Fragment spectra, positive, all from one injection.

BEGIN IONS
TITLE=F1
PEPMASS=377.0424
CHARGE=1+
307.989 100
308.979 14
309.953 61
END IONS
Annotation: Likely inorganic or metal-containing ion. This scan alone may not settle the call. Observed at 3274 s. Energy setting: 35.

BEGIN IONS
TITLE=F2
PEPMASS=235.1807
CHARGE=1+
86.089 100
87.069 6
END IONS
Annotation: Best ion formula, uncertain: C14H23N2O+. This scan alone may not settle the call. Much of the strong signal is not assigned to this ion. Observed at 3275 s. Energy setting: 35.

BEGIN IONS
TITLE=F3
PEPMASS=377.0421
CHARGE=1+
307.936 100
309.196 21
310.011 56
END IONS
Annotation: Likely inorganic or metal-containing ion. This scan alone may not settle the call. Observed at 3276 s. Energy setting: 35.

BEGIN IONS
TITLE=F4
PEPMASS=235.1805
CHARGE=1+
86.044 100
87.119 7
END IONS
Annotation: Best ion formula, uncertain: C14H23N2O+. This scan alone may not settle the call. Much of the strong signal is not assigned to this ion. Observed at 3277 s. Energy setting: 35.

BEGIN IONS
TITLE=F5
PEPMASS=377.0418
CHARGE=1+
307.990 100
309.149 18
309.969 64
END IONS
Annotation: Likely inorganic or metal-containing ion. This scan alone may not settle the call. Observed at 3277 s. Energy setting: 35.

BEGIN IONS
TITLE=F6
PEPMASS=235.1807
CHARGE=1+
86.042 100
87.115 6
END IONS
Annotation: Best ion formula, uncertain: C14H23N2O+. Much of the strong signal is not assigned to this ion. Observed at 3279 s. Energy setting: 35.

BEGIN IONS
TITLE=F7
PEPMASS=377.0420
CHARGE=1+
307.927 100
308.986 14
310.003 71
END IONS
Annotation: Likely inorganic or metal-containing ion. This scan alone may not settle the call. Observed at 3279 s. Energy setting: 35.

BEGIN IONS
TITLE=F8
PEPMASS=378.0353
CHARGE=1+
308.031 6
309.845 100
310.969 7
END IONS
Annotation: Likely inorganic or metal-containing ion. This scan alone may not settle the call. Observed at 3280 s. Energy setting: 35.

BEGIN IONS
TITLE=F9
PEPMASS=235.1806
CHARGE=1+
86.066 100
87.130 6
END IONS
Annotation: Best ion formula, uncertain: C14H23N2O+. This scan alone may not settle the call. Much of the strong signal is not assigned to this ion. Observed at 3280 s. Energy setting: 35.

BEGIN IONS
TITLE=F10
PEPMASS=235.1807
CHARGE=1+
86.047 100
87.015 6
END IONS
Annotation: Best ion formula, uncertain: C14H23N2O+. This scan alone may not settle the call. Observed at 3282 s. Energy setting: 35.

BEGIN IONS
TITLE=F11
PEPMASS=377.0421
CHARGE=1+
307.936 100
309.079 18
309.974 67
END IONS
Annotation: Likely inorganic or metal-containing ion. Observed at 3283 s. Energy setting: 35.

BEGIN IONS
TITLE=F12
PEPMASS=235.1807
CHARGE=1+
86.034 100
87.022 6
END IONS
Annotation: Best ion formula, uncertain: C14H23N2O+. Much of the strong signal is not assigned to this ion. Observed at 3284 s. Energy setting: 35.

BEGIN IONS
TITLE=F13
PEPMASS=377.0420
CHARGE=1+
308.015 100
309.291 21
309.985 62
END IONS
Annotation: Likely inorganic or metal-containing ion. This scan alone may not settle the call. Observed at 3285 s. Energy setting: 35.

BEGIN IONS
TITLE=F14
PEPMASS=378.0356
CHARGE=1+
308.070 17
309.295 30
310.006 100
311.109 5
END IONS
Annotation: Likely inorganic or metal-containing ion. This scan alone may not settle the call. Observed at 3286 s. Energy setting: 35.

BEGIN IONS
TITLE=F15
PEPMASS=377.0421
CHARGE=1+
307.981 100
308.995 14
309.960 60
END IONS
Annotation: Likely inorganic or metal-containing ion. This scan alone may not settle the call. Observed at 3286 s. Energy setting: 35.

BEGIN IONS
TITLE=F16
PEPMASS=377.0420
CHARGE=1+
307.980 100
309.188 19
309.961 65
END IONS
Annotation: Likely inorganic or metal-containing ion. This scan alone may not settle the call. Observed at 3290 s. Energy setting: 35.

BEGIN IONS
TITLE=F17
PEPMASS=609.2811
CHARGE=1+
195.031 17
196.098 6 C10H14NO3+
224.096 3
236.127 9 C13H18NO3+
237.240 3
365.306 8
366.236 12
368.250 8
369.281 9 C25H37O2+
397.242 60
398.234 90 C24H32NO4+
436.204 9
437.188 11 C21H29N2O8+
448.233 67 C24H34NO7+
449.222 100 C30H29N2O2+
577.269 6
578.268 34
592.342 3
END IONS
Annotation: [M+H]+ of C33H40N2O9; best candidate, uncertain: Reserpine, COC(=O)C1C2CC3c4[nH]c5cc(OC)ccc5c4CCN3CC2CC(OC(=O)c2cc(OC)c(OC)c(OC)c2)C1OC. This scan alone may not settle the call. Observed at 3290 s. Energy setting: 35.
Candidates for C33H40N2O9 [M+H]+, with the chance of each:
58% Reserpine, COC(=O)C1C2CC3c4[nH]c5cc(OC)ccc5c4CCN3CC2CC(OC(=O)c2cc(OC)c(OC)c(OC)c2)C1OC
10% Methoserpidine, COC(=O)C1C2CC3c4[nH]c5ccc(OC)cc5c4CCN3CC2CC(OC(=O)c2cc(OC)c(OC)c(OC)c2)C1OC
32% something else

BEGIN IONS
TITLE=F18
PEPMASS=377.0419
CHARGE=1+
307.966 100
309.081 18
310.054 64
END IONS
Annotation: Likely inorganic or metal-containing ion. This scan alone may not settle the call. Observed at 3292 s. Energy setting: 35.

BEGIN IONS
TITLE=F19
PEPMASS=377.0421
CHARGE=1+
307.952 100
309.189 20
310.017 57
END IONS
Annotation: Likely inorganic or metal-containing ion. This scan alone may not settle the call. Observed at 3293 s. Energy setting: 35.

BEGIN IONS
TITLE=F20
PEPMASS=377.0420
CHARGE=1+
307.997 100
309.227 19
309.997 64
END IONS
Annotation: Likely inorganic or metal-containing ion. This scan alone may not settle the call. Observed at 3295 s. Energy setting: 35.

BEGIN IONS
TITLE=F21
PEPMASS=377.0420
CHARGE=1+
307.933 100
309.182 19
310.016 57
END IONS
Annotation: Likely inorganic or metal-containing ion. This scan alone may not settle the call. Observed at 3297 s. Energy setting: 35.

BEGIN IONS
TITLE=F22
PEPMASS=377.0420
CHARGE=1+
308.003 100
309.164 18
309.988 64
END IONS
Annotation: Likely inorganic or metal-containing ion. This scan alone may not settle the call. Observed at 3299 s. Energy setting: 35.

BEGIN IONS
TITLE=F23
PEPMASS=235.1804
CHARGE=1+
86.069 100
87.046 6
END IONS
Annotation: Best ion formula, uncertain: C14H23N2O+. Much of the strong signal is not assigned to this ion. Observed at 3300 s. Energy setting: 35.

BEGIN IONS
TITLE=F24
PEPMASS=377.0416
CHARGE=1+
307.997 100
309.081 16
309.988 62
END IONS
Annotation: Likely inorganic or metal-containing ion. This scan alone may not settle the call. Observed at 3300 s. Energy setting: 35.

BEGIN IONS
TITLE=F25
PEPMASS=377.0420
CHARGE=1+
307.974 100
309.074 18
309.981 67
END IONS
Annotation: Likely inorganic or metal-containing ion. Observed at 3302 s. Energy setting: 35.

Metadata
Listed for the study as a whole: Jatropha curcas, blank sample
Acquired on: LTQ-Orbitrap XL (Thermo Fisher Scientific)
Sample: dev stage: stage 3; organism: Jatropha curcas; isolate: KDRI2022_SE15_JC0003; tissue: fruit
Data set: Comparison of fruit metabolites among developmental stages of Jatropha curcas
